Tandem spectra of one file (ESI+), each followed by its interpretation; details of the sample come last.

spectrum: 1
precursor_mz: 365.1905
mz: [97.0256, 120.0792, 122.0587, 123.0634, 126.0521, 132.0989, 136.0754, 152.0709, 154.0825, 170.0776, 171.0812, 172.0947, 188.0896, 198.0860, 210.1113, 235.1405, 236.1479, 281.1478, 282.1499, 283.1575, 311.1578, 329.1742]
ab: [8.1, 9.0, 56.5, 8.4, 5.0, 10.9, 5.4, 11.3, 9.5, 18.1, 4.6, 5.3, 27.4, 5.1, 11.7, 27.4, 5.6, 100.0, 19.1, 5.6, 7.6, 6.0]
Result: Ion C15H29N2O8+, likely [M+H]+ of C15H28N2O8; structure open. It comes off at 0.8 min.
Annotated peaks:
  97.0256: C5H5O2+
  120.0792: C8H10N+
  122.0587: C7H8NO+
  126.0521: C6H8NO2+
  132.0989: C6H14NO2+
  136.0754: C8H10NO+
  170.0776: C8H12NO3+
  172.0947: C8H14NO3+
  188.0896: C8H14NO4+
  235.1405: C13H19N2O2+
  236.1479: C10H22NO5+
  281.1478: C14H21N2O4+ (CH8O4 lost)
  311.1578: C15H23N2O5+ (3 H2O lost)
Structure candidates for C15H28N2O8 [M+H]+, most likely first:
  8% CC(C)CC(NC(=O)C(C)NCC(=O)C(O)C(O)C(O)CO)C(=O)O (in silico)
  4% CC(C)CC(NC(=O)C(C)NC(C=O)C(O)C(O)C(O)CO)C(=O)O (in silico)
  88% other

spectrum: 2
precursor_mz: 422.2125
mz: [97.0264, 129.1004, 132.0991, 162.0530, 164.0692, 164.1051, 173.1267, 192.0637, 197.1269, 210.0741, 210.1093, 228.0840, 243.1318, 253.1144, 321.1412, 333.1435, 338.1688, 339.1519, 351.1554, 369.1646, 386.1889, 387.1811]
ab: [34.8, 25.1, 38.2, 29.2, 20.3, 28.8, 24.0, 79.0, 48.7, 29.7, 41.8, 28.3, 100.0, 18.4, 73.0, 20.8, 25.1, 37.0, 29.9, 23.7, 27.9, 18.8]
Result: Tentative composition C17H32N3O9+. Another ion of the same compound would help confirm this. It comes off at 0.6 min.
Annotated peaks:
  97.0264: C5H5O2+
  129.1004: C6H13N2O+
  132.0991: C6H14NO2+
  162.0530: C9H8NO2+
  164.0692: C9H10NO2+
  164.1051: C10H14NO+
  173.1267: C8H17N2O2+
  192.0637: C10H10NO3+
  197.1269: C10H17N2O2+
  210.0741: C10H12NO4+
  210.1093: C11H16NO3+
  228.0840: C10H14NO5+
  243.1318: C11H19N2O4+
  321.1412: C16H21N2O5+
  333.1435: C17H21N2O5+ (H11NO4 lost)
  338.1688: C16H24N3O5+ (CH8O4 lost)
  339.1519: C16H23N2O6+ (CH9NO3 lost)
  351.1554: C17H23N2O6+ (H9NO3 lost)
  369.1646: C17H25N2O7+ (2 H2O + NH3 lost)
  386.1889: C17H28N3O7+ (2 H2O lost)

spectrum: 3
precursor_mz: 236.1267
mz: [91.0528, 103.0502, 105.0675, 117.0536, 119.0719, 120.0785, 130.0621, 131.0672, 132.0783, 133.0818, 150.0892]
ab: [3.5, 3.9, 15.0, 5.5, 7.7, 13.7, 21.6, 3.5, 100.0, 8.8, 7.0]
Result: Tentatively 2-(3-oxobutylamino)-3-phenylpropanoic acid, CC(=O)CCNC(Cc1ccccc1)C(=O)O (C13H17NO3, [M+H]+). It comes off at 1.1 min.
Annotated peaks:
  105.0675: C8H9+
  117.0536: C5H9O3+
  120.0785: C8H10N+
  130.0621: C9H8N+
  132.0783: C9H10N+
  150.0892: C9H12NO+ (C4H6O2 lost)
Structure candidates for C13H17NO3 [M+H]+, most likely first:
  61% 2-(3-oxobutylamino)-3-phenylpropanoic acid, CC(=O)CCNC(Cc1ccccc1)C(=O)O
  39% other

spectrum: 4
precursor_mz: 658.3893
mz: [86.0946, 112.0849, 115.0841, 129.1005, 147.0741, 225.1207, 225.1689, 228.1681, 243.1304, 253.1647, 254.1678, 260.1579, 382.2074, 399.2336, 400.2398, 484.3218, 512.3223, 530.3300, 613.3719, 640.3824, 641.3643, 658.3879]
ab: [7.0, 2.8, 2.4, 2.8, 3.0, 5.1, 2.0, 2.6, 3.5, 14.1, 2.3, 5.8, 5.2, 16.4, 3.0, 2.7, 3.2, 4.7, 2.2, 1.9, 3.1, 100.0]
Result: Low-mass fragments fit 115.0841 C5H11N2O+, 86.0946 C5H12N+. Commonly read as 86.0946 (leucine or isoleucine immonium), though other structures fit. Candidate ion formulas, none certain: C32H56N3O11+ 0.33. It comes off at 3.1 min.

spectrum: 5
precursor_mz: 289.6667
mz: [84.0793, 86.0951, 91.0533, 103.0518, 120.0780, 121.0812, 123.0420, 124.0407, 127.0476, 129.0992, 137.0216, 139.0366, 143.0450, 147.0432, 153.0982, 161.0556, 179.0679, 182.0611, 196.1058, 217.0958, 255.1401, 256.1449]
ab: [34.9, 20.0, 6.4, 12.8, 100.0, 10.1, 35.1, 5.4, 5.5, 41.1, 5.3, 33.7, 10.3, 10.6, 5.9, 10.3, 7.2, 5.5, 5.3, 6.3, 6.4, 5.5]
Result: Low-mass fragments fit 86.0951 C5H12N+, 84.0793 C5H10N+. Commonly read as 86.0951 (leucine or isoleucine immonium), 84.0793 (lysine or pipecolate immonium), though other structures fit. It comes off at 1.9 min.

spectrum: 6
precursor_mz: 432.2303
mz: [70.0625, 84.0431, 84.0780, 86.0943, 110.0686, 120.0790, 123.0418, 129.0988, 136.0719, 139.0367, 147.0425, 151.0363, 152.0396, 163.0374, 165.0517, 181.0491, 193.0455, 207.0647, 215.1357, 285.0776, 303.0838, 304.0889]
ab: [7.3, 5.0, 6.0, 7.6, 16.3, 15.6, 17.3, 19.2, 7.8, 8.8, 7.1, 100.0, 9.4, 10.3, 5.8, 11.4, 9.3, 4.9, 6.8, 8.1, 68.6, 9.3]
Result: Low-mass fragments fit 86.0943 C5H12N+, 84.0780 C5H10N+, 70.0625 C4H8N+. It comes off at 2.9 min.

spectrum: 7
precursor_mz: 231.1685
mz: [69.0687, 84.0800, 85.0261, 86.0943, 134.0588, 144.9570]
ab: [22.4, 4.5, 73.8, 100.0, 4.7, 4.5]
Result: Ion C11H23N2O3+, likely [M+H]+ of C11H22N2O3; structure open. Class: Carboxylic acids and derivatives. It comes off at 0.8 min.
Annotated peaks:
  69.0687: C5H9+
  84.0800: C5H10N+
  85.0261: C4H5O2+
  86.0943: C5H12N+
Structure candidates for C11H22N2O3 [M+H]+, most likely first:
  11% H-Ile-Val-OH, CCC(C)C(N)C(=O)NC(C(=O)O)C(C)C
  5% Leucylvaline, CC(C)CC(N)C(=O)NC(C(=O)O)C(C)C
  84% other

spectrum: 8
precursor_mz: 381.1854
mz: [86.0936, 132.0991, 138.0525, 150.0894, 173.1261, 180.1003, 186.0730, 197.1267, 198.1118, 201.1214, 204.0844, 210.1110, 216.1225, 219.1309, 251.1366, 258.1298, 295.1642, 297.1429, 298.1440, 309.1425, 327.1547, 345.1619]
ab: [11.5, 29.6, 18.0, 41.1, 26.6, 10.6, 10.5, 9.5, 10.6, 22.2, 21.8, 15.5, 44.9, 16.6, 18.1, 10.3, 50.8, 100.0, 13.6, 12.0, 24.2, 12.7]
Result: Ion C15H29N2O9+, likely [M+H]+ of C15H28N2O9; structure open. It comes off at 0.6 min.
Annotated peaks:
  86.0936: C5H12N+
  132.0991: C6H14NO2+
  138.0525: C7H8NO2+
  150.0894: C9H12NO+
  173.1261: C8H17N2O2+
  180.1003: C10H14NO2+
  186.0730: C8H12NO4+
  197.1267: C10H17N2O2+
  198.1118: C10H16NO3+
  201.1214: C9H17N2O3+
  204.0844: C8H14NO5+
  216.1225: C10H18NO4+
  219.1309: C9H19N2O4+
  251.1366: C13H19N2O3+
  258.1298: C12H20NO5+
  297.1429: C14H21N2O5+ (CH8O4 lost)
  309.1425: C15H21N2O5+ (H8O4 lost)
  327.1547: C15H23N2O6+ (3 H2O lost)
  345.1619: C15H25N2O7+ (2 H2O lost)

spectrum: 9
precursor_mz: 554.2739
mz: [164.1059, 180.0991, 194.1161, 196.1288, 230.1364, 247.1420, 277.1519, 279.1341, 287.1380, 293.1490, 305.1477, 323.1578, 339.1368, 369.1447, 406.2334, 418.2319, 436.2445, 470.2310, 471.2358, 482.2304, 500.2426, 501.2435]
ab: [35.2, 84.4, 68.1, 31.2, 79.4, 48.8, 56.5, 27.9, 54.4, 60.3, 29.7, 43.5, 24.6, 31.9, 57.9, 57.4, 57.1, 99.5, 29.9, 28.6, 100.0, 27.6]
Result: Losses from the precursor: 3 H2O to 500.2426. Candidate ion formulas, none certain: C26H45NNaO8S+ 0.09. It comes off at 3.1 min.

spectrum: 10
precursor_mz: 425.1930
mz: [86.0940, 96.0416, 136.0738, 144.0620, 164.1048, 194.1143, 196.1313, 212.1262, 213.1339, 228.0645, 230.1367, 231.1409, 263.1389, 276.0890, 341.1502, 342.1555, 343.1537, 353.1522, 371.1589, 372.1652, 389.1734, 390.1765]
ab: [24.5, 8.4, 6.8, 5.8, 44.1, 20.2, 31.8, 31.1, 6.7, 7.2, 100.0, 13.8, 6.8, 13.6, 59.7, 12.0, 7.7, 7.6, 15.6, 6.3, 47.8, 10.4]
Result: Losses from the precursor: 3 H2O to 371.1589. Low-mass fragments fit 86.0940 C5H12N+. Commonly read as 86.0940 (leucine or isoleucine immonium), though other structures fit. It comes off at 1.3 min.

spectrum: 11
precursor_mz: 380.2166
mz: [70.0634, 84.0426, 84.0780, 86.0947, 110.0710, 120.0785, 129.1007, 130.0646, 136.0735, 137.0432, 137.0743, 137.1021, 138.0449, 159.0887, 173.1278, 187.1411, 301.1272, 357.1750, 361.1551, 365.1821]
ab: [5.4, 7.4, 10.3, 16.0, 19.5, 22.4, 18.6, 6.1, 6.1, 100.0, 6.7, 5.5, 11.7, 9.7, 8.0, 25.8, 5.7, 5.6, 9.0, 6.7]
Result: Low-mass fragments fit 86.0947 C5H12N+, 84.0780 C5H10N+, 70.0634 C4H8N+. Commonly read as 86.0947 (leucine or isoleucine immonium), though other structures fit. Candidate ion formulas, none certain: C19H30N3O5+ 0.12. It comes off at 3.2 min.

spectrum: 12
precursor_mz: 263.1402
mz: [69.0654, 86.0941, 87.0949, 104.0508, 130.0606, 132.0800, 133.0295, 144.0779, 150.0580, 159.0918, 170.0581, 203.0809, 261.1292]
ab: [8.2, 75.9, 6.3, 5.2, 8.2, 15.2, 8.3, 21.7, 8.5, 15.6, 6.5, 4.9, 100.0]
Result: Composition C11H23N2O3S+; not identified further. It comes off at 1.1 min.
Annotated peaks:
  86.0941: C5H12N+
  104.0508: C4H10NS+
  132.0800: C9H10N+
  133.0295: C5H9O2S+
  144.0779: C10H10N+
  150.0580: C5H12NO2S+
  203.0809: C8H15N2O2S+ (C3H8O lost)

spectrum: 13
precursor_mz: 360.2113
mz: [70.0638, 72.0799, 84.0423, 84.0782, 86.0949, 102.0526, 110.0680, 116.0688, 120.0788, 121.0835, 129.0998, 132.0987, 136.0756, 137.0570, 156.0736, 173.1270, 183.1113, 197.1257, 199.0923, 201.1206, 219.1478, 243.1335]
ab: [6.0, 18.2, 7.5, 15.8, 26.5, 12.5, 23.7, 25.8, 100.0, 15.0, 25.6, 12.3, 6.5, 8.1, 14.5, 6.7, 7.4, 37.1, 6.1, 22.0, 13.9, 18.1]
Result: Ion C16H30N3O6+, likely [M+H]+ of C16H29N3O6; structure open. It comes off at 2.8 min.
Annotated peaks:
  70.0638: C4H8N+
  72.0799: C4H10N+
  84.0423: C4H6NO+
  84.0782: C5H10N+
  86.0949: C5H12N+
  102.0526: C4H8NO2+
  116.0688: C5H10NO2+
  120.0788: C8H10N+
  129.0998: C6H13N2O+
  132.0987: C6H14NO2+
  136.0756: C8H10NO+
  156.0736: C6H10N3O2+
  173.1270: C8H17N2O2+
  183.1113: C9H15N2O2+
  197.1257: C10H17N2O2+
  201.1206: C9H17N2O3+
  219.1478: C13H19N2O+

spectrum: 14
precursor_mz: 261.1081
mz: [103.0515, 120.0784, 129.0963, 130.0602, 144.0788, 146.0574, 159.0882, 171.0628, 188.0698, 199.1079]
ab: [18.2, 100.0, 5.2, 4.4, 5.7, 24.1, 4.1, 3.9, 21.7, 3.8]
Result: Unknown. It comes off at 1.7 min.

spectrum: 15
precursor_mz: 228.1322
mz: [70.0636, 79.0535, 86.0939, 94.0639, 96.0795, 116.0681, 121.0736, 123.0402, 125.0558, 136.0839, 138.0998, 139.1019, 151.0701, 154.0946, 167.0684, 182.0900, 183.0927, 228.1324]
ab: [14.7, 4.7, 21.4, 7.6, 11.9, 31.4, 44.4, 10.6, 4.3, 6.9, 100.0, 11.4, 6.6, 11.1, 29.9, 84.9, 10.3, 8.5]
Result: Tentative composition C10H18N3O3+. It comes off at 0.9 min.
Annotated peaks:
  70.0636: C4H8N+
  79.0535: C6H7+
  86.0939: C5H12N+
  94.0639: C6H8N+
  96.0795: C6H10N+
  116.0681: C5H10NO2+
  121.0736: C7H9N2+
  136.0839: C7H10N3+ (C3H8O3 lost)
  138.0998: C7H12N3+ (C3H6O3 lost)
  154.0946: C7H12N3O+ (C3H6O2 lost)
  167.0684: C9H11O3+ (CH7N3 lost)
  182.0900: C8H12N3O2+ (C2H6O lost)
  228.1324: precursor

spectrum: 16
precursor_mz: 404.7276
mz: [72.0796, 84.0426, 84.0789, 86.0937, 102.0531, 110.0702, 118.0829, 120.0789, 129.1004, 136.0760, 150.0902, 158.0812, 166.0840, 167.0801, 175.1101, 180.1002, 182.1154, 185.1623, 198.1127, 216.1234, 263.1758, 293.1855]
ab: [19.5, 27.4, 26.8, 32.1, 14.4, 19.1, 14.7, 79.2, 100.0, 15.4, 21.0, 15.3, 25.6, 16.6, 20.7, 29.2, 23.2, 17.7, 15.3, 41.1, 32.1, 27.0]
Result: Low-mass fragments fit 102.0531 C4H8NO2+, 86.0937 C5H12N+, 84.0789 C5H10N+, 72.0796 C4H10N+. Commonly read as 86.0937 (leucine or isoleucine immonium), 84.0789 (lysine or pipecolate immonium), though other structures fit. It comes off at 2.9 min.

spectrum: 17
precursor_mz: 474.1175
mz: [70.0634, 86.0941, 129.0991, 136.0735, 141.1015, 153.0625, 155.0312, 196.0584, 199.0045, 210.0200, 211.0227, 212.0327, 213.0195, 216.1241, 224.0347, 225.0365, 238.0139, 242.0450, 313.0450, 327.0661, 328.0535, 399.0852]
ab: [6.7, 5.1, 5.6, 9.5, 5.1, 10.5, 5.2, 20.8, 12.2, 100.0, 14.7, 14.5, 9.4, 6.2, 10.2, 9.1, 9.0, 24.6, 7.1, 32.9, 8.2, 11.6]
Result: Tentative composition C18H24N3O10S+. It comes off at 2.4 min.
Annotated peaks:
  70.0634: C4H8N+
  86.0941: C5H12N+
  129.0991: C6H13N2O+
  136.0735: C8H10NO+
  141.1015: C7H13N2O+
  153.0625: C7H9N2O2+
  155.0312: C7H7O4+
  196.0584: C9H10NO4+
  224.0347: C10H10NO3S+
  238.0139: C10H8NO4S+
  327.0661: C14H15O9+

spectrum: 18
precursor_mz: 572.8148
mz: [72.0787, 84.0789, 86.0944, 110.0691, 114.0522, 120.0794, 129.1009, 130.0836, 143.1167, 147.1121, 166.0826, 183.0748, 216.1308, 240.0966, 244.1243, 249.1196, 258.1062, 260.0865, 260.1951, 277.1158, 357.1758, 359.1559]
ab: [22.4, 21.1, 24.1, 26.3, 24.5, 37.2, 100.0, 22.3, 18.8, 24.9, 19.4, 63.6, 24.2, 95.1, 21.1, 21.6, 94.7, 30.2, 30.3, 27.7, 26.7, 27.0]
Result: Low-mass fragments fit 86.0944 C5H12N+, 84.0789 C5H10N+, 72.0787 C4H10N+. Commonly read as 86.0944 (leucine or isoleucine immonium), 84.0789 (lysine or pipecolate immonium), though other structures fit. It comes off at 3.2 min.

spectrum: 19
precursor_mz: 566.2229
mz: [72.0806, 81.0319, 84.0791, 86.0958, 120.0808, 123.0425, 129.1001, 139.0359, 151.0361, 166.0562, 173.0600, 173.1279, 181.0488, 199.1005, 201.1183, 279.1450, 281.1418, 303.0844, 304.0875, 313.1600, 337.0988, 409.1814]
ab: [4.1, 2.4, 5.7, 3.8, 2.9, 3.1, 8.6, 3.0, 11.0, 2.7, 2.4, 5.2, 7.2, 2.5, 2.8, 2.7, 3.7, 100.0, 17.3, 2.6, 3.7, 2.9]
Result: Tentative composition C27H36NO12+. It comes off at 2.8 min.
Annotated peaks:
  151.0361: C8H7O3+
  181.0488: C9H9O4+
  303.0844: C16H15O6+

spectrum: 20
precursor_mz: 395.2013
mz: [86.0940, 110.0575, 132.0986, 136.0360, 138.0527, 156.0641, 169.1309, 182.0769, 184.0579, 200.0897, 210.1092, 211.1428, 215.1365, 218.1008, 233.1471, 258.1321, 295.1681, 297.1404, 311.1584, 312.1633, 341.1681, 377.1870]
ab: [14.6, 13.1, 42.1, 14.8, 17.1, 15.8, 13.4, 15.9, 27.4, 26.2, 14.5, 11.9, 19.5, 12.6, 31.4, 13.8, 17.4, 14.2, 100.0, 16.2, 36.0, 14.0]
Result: Ion C16H31N2O9+, likely [M+H]+ of C16H30N2O9; structure open. Class: Carboxylic acids and derivatives. It comes off at 0.7 min.
Annotated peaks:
  86.0940: C5H12N+
  110.0575: C6H8NO+
  132.0986: C6H14NO2+
  136.0360: C7H6NO2+
  138.0527: C7H8NO2+
  156.0641: C7H10NO3+
  169.1309: C9H17N2O+
  184.0579: C8H10NO4+
  200.0897: C9H14NO4+
  210.1092: C11H16NO3+
  211.1428: C11H19N2O2+
  215.1365: C10H19N2O3+
  218.1008: C9H16NO5+
  233.1471: C10H21N2O4+
  258.1321: C12H20NO5+
  297.1404: C14H21N2O5+ (C2H10O4 lost)
  311.1584: C15H23N2O5+ (CH8O4 lost)
  341.1681: C16H25N2O6+ (3 H2O lost)
  377.1870: C16H29N2O8+ (H2O lost)

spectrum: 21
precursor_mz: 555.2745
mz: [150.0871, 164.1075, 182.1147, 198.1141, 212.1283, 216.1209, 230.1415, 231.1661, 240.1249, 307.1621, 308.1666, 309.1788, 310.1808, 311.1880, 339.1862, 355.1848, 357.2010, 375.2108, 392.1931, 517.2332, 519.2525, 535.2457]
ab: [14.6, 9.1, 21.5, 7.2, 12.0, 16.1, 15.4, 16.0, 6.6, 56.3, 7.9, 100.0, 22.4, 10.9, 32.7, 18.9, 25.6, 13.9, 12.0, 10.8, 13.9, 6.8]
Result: Losses from the precursor: 2 H2O to 519.2525, C6H12O6 to 375.2108, C12H20O10 to 231.1661. It comes off at 1.4 min.

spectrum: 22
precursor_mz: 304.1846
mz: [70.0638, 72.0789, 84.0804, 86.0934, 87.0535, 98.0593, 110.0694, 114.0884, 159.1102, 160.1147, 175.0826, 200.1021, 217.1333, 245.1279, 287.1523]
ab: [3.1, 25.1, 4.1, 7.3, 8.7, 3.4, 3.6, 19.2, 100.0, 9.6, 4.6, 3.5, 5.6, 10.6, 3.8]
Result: Tentatively Ser-Val-Val, CC(C)C(NC(=O)C(NC(=O)C(N)CO)C(C)C)C(=O)O or a related isomer (C13H25N3O5, [M+H]+). It comes off at 0.9 min.
Annotated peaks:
  72.0789: C4H10N+
  84.0804: C5H10N+
  87.0535: C3H7N2O+
  114.0884: C6H12NO+
  159.1102: C7H15N2O2+
Structure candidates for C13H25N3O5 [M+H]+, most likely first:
  62% Ser-Val-Val, CC(C)C(NC(=O)C(NC(=O)C(N)CO)C(C)C)C(=O)O
  38% other

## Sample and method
Sample origin: Homo sapiens
MS platform: maXis
Preparation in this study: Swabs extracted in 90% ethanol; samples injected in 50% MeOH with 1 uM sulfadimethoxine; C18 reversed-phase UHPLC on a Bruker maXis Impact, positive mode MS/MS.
Clinical group: pregnant
Treatment: before probiotic supplement
Method: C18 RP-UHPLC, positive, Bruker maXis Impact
Material: vaginal swab
Project: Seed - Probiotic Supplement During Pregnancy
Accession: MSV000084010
